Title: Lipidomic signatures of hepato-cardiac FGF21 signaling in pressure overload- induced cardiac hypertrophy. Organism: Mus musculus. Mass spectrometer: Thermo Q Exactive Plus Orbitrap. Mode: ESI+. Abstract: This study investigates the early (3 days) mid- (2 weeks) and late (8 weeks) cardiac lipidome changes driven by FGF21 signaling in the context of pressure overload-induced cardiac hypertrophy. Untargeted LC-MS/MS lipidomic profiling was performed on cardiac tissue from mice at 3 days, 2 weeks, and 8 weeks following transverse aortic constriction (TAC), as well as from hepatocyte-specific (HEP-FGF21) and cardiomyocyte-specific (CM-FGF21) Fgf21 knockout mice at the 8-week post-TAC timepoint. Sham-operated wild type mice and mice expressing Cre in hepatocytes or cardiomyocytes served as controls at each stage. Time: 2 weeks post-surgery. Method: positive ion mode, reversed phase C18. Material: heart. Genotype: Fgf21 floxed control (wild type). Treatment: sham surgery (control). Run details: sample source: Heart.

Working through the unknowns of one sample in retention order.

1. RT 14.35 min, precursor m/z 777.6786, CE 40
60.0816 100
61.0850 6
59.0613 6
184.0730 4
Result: Fragments with one fitting formula: 60.0816 C3H10N+, 59.0613 C2H7N2+. No formula scored well. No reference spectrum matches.

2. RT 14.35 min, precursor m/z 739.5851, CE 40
739.5833 100 precursor
74.0971 42
67.0550 13 C5H7+
81.0705 13 C6H9+
71.0863 11 C5H11+
95.0860 10 C7H11+
457.3259 8
459.3430 6
57.0707 5 C4H9+
623.5005 5 C39H68NaO4+
69.0705 5 C5H9+
109.1014 5 C8H13+
79.0547 5 C6H7+
99.0808 4 C6H11O+
55.0552 4 C4H7+
75.1003 4
93.0703 3 C7H9+
83.0860 3 C6H11+
Result: Ion formula C45H80NaO6+; adduct and structure open. Class: Glycerolipids. Another ion of the same compound would help confirm this. The spectrum may be mixed.

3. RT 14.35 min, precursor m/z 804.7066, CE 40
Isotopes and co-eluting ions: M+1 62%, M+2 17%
88.1126 100 C5H14N+
71.0863 4
184.0731 2
Result: Best ion formula, uncertain: C50H94NO6+.

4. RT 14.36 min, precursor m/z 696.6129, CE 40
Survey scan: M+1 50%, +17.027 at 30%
102.1280 100
88.1127 92
91.0548 52 C7H7+
103.1316 49
95.0859 49 C7H11+
311.2933 48
67.0550 43 C5H7+
79.0547 42 C6H7+
107.0853 39 C8H11+
93.0704 38 C7H9+
148.1857 35
382.3847 33
267.9389 30
60.0815 30
346.7525 29
72.0310 28
69.0705 27 C5H9+
394.4367 25
Result: Best ion formula, uncertain: C42H82NO6+.

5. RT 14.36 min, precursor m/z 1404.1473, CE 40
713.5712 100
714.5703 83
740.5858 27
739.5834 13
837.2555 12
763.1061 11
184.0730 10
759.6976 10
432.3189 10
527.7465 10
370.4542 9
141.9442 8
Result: Best ion formula, uncertain: C86H156NaO12+. Another ion of the same compound would help confirm this. Some main peaks are unassigned, so the spectrum may be mixed.

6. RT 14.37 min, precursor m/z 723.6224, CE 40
59.0612 100 C2H7N2+
88.1126 81 C5H14N+
60.0817 46 C3H10N+
102.1279 25 C6H16N+
664.4568 18
496.2670 16
102.0918 13 C5H12NO+
327.0774 13
440.2037 11
57.0706 11 C4H9+
78.0633 9
222.0813 9
226.9086 9
95.0854 9 C7H11+
374.9708 8
143.1711 8
Result: Best ion formula, uncertain: C43H83N2O6+. Another ion of the same compound would help confirm this.

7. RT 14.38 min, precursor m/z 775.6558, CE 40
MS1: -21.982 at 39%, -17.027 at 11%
59.0612 100 C2H7N2+
184.0735 6
86.0970 3
Result: Best ion formula, uncertain: C47H87N2O6+. Another ion of the same compound would help confirm this.

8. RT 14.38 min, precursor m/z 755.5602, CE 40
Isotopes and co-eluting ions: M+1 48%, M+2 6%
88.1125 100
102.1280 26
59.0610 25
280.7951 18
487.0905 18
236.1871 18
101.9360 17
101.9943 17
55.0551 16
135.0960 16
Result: Best ion formula, uncertain: C45H80KO6+. Another ion of the same compound would help confirm this. Some main peaks are unassigned, so the spectrum may be mixed.

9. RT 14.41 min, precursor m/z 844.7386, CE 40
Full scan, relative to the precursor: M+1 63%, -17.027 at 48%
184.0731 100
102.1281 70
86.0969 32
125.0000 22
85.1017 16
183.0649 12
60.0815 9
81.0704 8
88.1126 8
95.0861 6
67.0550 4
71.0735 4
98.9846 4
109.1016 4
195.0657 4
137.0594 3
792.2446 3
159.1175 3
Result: Fragments with one fitting formula: 102.1281 C6H16N+, 95.0861 C7H11+, 88.1126 C5H14N+, 86.0969 C5H12N+, 85.1017 C6H13+, 81.0704 C6H9+, 60.0815 C3H10N+. No formula scored well. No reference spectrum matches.

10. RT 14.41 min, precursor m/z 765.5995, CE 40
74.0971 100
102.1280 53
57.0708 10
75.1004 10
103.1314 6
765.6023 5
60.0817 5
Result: Best ion formula, uncertain: C47H82NaO6+. Another ion of the same compound would help confirm this. Some main peaks are unassigned, so the spectrum may be mixed. The spectrum may be mixed.

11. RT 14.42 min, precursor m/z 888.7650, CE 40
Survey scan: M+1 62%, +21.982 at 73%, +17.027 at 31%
573.4876 100 C37H65O4+
67.0550 93 C5H7+
81.0706 93 C6H9+
599.5031 88 C39H67O4+
95.0860 70 C7H11+
79.0548 38 C6H7+
93.0703 37 C7H9+
69.0707 32 C5H9+
575.4991 27
853.7217 26
109.1015 26 C8H13+
121.1013 20 C9H13+
83.0860 20 C6H11+
107.0859 20 C8H11+
91.0546 16 C7H7+
135.1165 16 C10H15+
261.2206 13 C18H29O+
571.4695 11
Result: Best ion formula, uncertain: C55H102NO7+.

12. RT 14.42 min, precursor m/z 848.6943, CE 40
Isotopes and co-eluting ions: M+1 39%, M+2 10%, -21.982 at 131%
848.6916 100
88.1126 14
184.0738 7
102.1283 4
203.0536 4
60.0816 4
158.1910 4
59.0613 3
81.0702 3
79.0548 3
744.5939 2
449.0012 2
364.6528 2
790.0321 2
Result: Fragments with one fitting formula: 158.1910 C10H24N+, 102.1283 C6H16N+, 88.1126 C5H14N+, 81.0702 C6H9+, 79.0548 C6H7+, 60.0816 C3H10N+, 59.0613 C2H7N2+. No formula scored well. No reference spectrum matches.

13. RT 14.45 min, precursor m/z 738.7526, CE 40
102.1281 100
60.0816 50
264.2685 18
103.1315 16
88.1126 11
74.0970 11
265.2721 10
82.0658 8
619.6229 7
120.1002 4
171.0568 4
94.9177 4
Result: Fragments with one fitting formula: 102.1281 C6H16N+, 88.1126 C5H14N+, 82.0658 C5H8N+, 74.0970 C4H12N+, 60.0816 C3H10N+. Ranked ion formulas (unconfirmed): C51H96NO+ 0.25. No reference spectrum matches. The spectrum may be mixed.

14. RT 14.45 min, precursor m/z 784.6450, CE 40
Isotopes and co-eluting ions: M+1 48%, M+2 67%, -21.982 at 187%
439.3765 100
57.0708 73 C4H9+
91.0547 38 C7H7+
67.0550 34 C5H7+
511.3766 29 C33H51O4+
81.0705 27 C6H9+
79.0548 23 C6H7+
623.5029 20 C41H67O4+
95.0859 19 C7H11+
105.0703 17 C8H9+
109.1015 17 C8H13+
131.0854 16 C10H11+
93.0703 15 C7H9+
71.0863 15 C5H11+
117.0699 13 C9H9+
127.1115 13 C8H15O+
119.0857 10 C9H11+
69.0706 10 C5H9+
Result: Ion formula C49H86NO6+; adduct and structure open. Class: Glycerolipids.

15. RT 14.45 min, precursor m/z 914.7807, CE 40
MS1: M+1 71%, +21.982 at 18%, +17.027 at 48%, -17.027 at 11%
599.5036 100 C39H67O4+
81.0705 91 C6H9+
67.0550 90 C5H7+
95.0859 68 C7H11+
102.1281 46
93.0703 38 C7H9+
601.5186 34 C39H69O4+
109.1015 32 C8H13+
79.0548 32 C6H7+
91.0546 30 C7H7+
597.4858 28
88.1127 28
69.0707 28 C5H9+
107.0859 26 C8H11+
879.7321 23
83.0861 20 C6H11+
121.1013 19 C9H13+
119.0857 16 C9H11+
Result: Best ion formula, uncertain: C57H104NO7+.

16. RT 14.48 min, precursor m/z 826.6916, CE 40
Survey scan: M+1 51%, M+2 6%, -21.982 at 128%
60.0816 100 C3H10N+
88.1125 19 C5H14N+
184.0732 14 C10H11NNaO+
102.1277 11 C6H16N+
767.5871 10
95.0861 8 C7H11+
264.2687 8
59.0611 8
67.0548 7 C5H7+
323.9590 7
86.0968 6 C5H12N+
117.0978 6
102.8674 6
82.9831 6
Result: Best ion formula, uncertain: C50H93NNaO6+. Another ion of the same compound would help confirm this.

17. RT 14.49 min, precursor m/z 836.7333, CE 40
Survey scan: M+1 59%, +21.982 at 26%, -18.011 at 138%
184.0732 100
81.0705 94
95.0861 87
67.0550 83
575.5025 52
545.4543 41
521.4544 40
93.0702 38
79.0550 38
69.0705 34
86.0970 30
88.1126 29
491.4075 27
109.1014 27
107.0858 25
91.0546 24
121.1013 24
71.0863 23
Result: Fragments with one fitting formula: 121.1013 C9H13+, 109.1014 C8H13+, 107.0858 C8H11+, 95.0861 C7H11+, 93.0702 C7H9+, 91.0546 C7H7+, 88.1126 C5H14N+, 86.0970 C5H12N+, 81.0705 C6H9+, 79.0550 C6H7+, 71.0863 C5H11+, 69.0705 C5H9+, 67.0550 C5H7+. No formula scored well. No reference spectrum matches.

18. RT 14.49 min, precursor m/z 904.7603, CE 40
88.1126 100
67.0550 28 C5H7+
81.0705 26 C6H9+
575.5034 21 C37H67O4+
95.0859 18 C7H11+
293.2106 17 C18H29O3+
79.0548 15 C6H7+
93.0705 12 C7H9+
184.0737 10
91.0546 10 C7H7+
605.4734 9
69.0705 9 C5H9+
109.1014 9 C8H13+
577.5180 8 C37H69O4+
631.4904 8
71.0861 8 C5H11+
102.1282 7
107.0859 6 C8H11+
Result: Best ion formula, uncertain: C55H102NO8+. The spectrum may be mixed.

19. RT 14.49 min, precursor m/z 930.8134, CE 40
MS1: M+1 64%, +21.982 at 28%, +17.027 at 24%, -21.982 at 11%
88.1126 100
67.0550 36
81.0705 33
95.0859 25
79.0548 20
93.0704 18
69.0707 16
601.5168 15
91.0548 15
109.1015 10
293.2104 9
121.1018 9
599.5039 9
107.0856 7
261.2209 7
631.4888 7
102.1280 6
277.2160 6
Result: Fragments with one fitting formula: 121.1018 C9H13+, 109.1015 C8H13+, 107.0856 C8H11+, 102.1280 C6H16N+, 95.0859 C7H11+, 93.0704 C7H9+, 91.0548 C7H7+, 88.1126 C5H14N+, 81.0705 C6H9+, 79.0548 C6H7+, 69.0707 C5H9+, 67.0550 C5H7+. No formula scored well. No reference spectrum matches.

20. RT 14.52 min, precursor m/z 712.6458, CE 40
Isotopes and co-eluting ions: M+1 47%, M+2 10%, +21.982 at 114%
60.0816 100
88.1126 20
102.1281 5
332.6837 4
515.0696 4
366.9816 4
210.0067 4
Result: Best ion formula, uncertain: C43H86NO6+.

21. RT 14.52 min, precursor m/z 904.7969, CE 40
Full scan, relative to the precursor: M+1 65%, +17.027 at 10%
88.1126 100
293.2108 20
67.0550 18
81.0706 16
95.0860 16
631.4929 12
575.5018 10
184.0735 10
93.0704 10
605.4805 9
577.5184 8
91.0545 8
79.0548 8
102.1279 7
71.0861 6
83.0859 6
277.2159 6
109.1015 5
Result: Fragments with one fitting formula: 109.1015 C8H13+, 102.1279 C6H16N+, 95.0860 C7H11+, 93.0704 C7H9+, 91.0545 C7H7+, 88.1126 C5H14N+, 83.0859 C6H11+, 81.0706 C6H9+, 79.0548 C6H7+, 71.0861 C5H11+, 67.0550 C5H7+. No formula scored well. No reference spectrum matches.

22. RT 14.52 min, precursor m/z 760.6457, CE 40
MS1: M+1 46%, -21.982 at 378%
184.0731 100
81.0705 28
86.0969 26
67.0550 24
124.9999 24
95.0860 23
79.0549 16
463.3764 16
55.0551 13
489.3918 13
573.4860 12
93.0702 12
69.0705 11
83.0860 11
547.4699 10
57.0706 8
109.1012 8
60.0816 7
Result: Fragments with one fitting formula: 109.1012 C8H13+, 95.0860 C7H11+, 93.0702 C7H9+, 86.0969 C5H12N+, 83.0860 C6H11+, 81.0705 C6H9+, 79.0549 C6H7+, 69.0705 C5H9+, 67.0550 C5H7+, 60.0816 C3H10N+, 57.0706 C4H9+, 55.0551 C4H7+. No formula scored well. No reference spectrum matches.

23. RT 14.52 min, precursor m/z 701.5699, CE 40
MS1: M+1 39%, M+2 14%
701.5682 100 precursor
57.0707 17 C4H9+
59.0612 16
81.0704 13 C6H9+
95.0858 11 C7H11+
67.0549 11 C5H7+
88.1125 10
302.1757 8
395.4001 8
72.8864 8
55.0550 7 C4H7+
309.7299 7
Result: Best ion formula, uncertain: C42H78NaO6+.

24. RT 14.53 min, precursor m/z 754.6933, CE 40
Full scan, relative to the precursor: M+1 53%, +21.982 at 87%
102.1279 100
85.1016 31 C6H13+
88.1128 24
74.0970 15
57.0707 11 C4H9+
367.8944 6
723.2495 6
734.1041 6
95.0862 5 C7H11+
312.8602 4
118.9499 4
Result: Best ion formula, uncertain: C46H92NO6+.

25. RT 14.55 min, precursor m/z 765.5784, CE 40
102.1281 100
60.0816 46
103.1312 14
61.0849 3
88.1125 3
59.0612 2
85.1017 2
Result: Best ion formula, uncertain: C43H83NaO7P+. Another ion of the same compound would help confirm this. Some main peaks are unassigned, so the spectrum may be mixed. The spectrum may be mixed.
